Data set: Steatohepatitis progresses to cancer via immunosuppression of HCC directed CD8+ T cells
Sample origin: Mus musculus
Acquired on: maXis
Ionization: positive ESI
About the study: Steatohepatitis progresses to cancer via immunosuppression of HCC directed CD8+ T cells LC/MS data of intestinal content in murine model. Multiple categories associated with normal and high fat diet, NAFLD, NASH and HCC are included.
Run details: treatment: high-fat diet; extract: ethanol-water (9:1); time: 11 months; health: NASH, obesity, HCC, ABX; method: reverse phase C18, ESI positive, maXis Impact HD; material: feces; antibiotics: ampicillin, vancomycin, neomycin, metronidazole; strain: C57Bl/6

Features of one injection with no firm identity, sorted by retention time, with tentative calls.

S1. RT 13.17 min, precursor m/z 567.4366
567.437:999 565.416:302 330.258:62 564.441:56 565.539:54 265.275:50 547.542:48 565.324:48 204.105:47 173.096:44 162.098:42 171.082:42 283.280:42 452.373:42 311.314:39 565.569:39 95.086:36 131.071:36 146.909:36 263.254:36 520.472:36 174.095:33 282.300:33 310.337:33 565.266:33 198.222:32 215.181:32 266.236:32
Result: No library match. No confident formula. Fragments with one fitting formula: 173.096 C12H13O+, 95.086 C7H11+.

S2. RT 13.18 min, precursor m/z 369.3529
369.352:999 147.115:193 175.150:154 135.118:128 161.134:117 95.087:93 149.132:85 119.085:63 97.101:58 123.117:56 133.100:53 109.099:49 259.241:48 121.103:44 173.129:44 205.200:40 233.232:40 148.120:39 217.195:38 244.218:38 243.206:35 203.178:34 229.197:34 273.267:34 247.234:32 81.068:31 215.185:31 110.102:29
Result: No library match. No confident formula. Fragments with one fitting formula: 123.117 C9H15+, 119.085 C9H11+, 97.101 C7H13+.

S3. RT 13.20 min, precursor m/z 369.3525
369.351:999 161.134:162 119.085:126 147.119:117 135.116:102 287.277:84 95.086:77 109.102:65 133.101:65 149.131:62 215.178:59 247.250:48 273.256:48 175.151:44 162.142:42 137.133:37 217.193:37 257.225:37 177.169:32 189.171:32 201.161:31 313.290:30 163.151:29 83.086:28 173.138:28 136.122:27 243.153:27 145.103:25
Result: Ion formula C27H45+; adduct and structure open. A better scan would help confirm this.
